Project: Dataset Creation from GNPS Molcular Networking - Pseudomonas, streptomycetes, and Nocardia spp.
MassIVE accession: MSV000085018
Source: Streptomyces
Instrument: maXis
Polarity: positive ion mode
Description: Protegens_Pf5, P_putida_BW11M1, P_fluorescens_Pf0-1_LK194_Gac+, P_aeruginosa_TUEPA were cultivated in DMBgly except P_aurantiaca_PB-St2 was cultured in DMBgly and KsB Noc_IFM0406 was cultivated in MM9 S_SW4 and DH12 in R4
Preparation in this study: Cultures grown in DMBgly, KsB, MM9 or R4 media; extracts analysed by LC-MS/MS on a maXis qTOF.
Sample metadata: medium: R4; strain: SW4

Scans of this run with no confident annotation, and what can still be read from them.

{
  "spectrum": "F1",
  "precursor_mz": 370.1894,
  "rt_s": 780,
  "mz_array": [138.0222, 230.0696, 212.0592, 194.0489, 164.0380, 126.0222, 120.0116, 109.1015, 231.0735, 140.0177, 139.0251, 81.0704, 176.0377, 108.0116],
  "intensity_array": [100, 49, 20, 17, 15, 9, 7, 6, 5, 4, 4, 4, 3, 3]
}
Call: Fragments with one fitting formula: 109.1015 C8H13+. Ranked ion formulas (unconfirmed): C15H32NO7S+ (score 0.26, explains 85%).

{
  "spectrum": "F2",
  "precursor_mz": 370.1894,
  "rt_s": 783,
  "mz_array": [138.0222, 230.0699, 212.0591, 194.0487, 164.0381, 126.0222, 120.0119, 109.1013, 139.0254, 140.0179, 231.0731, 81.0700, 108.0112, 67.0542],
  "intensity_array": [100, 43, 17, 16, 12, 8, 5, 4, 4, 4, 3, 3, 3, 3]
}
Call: Ranked ion formulas (unconfirmed): C15H32NO7S+ (score 0.66, explains 80%). Under C15H32NO7S+: peaks explained: 230.0699 C6H16NO6S+, 212.0591 C6H14NO5S+, 194.0487 C6H12NO4S+, 164.0381 C5H10NO3S+, 109.1013 C8H13+.

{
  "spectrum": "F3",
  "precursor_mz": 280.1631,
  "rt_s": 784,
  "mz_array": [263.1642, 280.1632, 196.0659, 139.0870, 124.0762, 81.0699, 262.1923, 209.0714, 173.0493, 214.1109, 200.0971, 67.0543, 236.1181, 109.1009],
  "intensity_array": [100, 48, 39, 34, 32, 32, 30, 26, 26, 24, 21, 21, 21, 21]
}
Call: Fragments with one fitting formula: 139.0870 C7H11N2O+, 124.0762 C7H10NO+, 109.1009 C8H13+, 81.0699 C6H9+, 67.0543 C5H7+.

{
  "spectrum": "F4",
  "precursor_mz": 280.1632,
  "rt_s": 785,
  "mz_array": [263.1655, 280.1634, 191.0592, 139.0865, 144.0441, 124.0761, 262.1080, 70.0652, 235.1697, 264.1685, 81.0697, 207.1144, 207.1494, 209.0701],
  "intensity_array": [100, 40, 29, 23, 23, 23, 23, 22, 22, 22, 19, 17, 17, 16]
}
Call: Fragments with one fitting formula: 139.0865 C7H11N2O+, 124.0761 C7H10NO+, 81.0697 C6H9+, 70.0652 C4H8N+. Often a marker: 70.0652 (proline immonium); isomers are possible.

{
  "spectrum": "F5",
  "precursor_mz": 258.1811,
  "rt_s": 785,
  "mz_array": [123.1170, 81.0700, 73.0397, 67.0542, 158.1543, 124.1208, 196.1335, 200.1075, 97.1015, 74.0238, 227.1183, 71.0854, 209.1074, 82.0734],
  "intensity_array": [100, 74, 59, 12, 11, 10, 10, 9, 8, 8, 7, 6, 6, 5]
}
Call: Fragments with one fitting formula: 158.1543 C9H20NO+, 123.1170 C9H15+, 97.1015 C7H13+, 81.0700 C6H9+, 74.0238 C2H4NO2+, 73.0397 C2H5N2O+, 71.0854 C5H11+, 67.0542 C5H7+. Ranked ion formulas (unconfirmed): C12H24N3O3+ (score 0.44, explains 73%).

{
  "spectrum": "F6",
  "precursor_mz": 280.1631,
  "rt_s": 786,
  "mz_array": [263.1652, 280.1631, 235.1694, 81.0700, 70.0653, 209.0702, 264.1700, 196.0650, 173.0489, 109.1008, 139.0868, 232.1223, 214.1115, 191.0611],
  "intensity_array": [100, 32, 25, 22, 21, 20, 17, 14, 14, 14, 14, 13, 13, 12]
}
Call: Fragments with one fitting formula: 139.0868 C7H11N2O+, 109.1008 C8H13+, 81.0700 C6H9+, 70.0653 C4H8N+. Often a marker: 70.0653 (proline immonium); isomers are possible.

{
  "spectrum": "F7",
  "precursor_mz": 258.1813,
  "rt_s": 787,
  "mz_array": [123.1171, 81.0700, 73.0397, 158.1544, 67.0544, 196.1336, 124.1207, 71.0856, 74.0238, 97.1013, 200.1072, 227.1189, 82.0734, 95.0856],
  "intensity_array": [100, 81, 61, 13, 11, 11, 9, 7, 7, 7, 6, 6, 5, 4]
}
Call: Fragments with one fitting formula: 158.1544 C9H20NO+, 123.1171 C9H15+, 97.1013 C7H13+, 81.0700 C6H9+, 74.0238 C2H4NO2+, 73.0397 C2H5N2O+, 71.0856 C5H11+, 67.0544 C5H7+. Ranked ion formulas (unconfirmed): C12H24N3O3+ (score 0.25, explains 80%).

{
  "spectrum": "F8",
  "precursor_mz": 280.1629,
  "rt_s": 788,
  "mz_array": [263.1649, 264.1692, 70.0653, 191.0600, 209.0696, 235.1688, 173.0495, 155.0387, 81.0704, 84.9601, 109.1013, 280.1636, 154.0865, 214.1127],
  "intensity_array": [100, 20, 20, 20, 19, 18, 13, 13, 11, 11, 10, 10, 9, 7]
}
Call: Fragments with one fitting formula: 154.0865 C8H12NO2+, 109.1013 C8H13+, 81.0704 C6H9+, 70.0653 C4H8N+. Often a marker: 70.0653 (proline immonium); isomers are possible.

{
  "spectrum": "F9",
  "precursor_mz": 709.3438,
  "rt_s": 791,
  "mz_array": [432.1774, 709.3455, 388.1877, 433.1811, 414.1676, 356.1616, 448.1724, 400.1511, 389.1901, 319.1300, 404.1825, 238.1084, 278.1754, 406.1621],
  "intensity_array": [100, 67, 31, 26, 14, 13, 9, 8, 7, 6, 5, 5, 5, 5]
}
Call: Ranked ion formulas (unconfirmed): C37H49N4O10+ (score 0.34, explains 97%).

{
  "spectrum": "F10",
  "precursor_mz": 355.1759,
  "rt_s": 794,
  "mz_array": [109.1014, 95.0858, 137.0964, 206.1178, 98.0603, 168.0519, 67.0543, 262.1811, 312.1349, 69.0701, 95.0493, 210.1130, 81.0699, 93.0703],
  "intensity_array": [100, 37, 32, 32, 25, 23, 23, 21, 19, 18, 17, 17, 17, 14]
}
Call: Ranked ion formulas (unconfirmed): C19H23N4O3+ (score 0.71, explains 90%). If right, neutral C19H22N4O3, [M+H]+. Under C19H23N4O3+: assigned ions: 312.1349 C17H18N3O3+, 210.1130 C11H16NO3+, 206.1178 C12H16NO2+, 137.0964 C9H13O+, 109.1014 C8H13+, 98.0603 C5H8NO+, 95.0858 C7H11+, 95.0493 C6H7O+, 93.0703 C7H9+, 81.0699 C6H9+, 69.0701 C5H9+, 67.0543 C5H7+.

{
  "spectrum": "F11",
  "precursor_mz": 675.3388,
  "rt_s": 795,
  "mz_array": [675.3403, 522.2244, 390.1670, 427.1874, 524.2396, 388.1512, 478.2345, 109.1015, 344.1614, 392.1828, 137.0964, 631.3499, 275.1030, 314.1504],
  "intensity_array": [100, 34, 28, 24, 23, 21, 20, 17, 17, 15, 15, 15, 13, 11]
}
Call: Losses from the precursor: CO2 to 631.3499. Fragments with one fitting formula: 137.0964 C9H13O+, 109.1015 C8H13+.

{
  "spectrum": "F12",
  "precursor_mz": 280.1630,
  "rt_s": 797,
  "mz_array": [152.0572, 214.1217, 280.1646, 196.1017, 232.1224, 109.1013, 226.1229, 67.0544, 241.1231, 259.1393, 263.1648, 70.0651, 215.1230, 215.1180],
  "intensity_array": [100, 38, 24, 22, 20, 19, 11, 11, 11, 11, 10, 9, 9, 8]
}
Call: Fragments with one fitting formula: 109.1013 C8H13+, 70.0651 C4H8N+, 67.0544 C5H7+.

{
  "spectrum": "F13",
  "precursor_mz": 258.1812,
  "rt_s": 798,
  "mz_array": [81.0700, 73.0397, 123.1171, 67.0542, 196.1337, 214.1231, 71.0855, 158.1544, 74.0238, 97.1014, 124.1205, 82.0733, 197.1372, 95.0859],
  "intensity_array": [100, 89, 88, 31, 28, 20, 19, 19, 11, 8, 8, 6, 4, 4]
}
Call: Ranked ion formulas (unconfirmed): C12H24N3O3+ (score 0.52, explains 83%). If right, neutral C12H23N3O3, [M+H]+. Under C12H24N3O3+: main product ions: 196.1337 C11H18NO2+, 158.1544 C9H20NO+, 123.1171 C9H15+, 97.1014 C7H13+, 81.0700 C6H9+, 74.0238 C2H4NO2+, 73.0397 C2H5N2O+, 71.0855 C5H11+, 67.0542 C5H7+.

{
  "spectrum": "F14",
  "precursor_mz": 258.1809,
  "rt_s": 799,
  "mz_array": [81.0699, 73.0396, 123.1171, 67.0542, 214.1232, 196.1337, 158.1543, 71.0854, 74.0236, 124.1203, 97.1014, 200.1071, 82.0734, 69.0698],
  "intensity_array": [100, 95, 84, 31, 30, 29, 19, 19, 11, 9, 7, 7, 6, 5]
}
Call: Ranked ion formulas (unconfirmed): C12H24N3O3+ (score 0.54, explains 77%). If right, neutral C12H23N3O3, [M+H]+. Under C12H24N3O3+: assigned ions: 196.1337 C11H18NO2+, 158.1543 C9H20NO+, 123.1171 C9H15+, 97.1014 C7H13+, 81.0699 C6H9+, 74.0236 C2H4NO2+, 73.0396 C2H5N2O+, 71.0854 C5H11+, 69.0698 C5H9+, 67.0542 C5H7+.

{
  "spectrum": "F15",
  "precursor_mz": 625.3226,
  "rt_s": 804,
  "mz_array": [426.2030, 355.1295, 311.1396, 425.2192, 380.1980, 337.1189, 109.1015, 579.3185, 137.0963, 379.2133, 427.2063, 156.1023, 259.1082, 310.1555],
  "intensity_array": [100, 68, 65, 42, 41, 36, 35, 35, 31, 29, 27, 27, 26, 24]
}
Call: Losses from the precursor: CH2O2 to 579.3185. Fragments with one fitting formula: 156.1023 C8H14NO2+, 137.0963 C9H13O+, 109.1015 C8H13+. Ranked ion formulas (unconfirmed): C33H45N4O8+ (score 0.32, explains 96%).
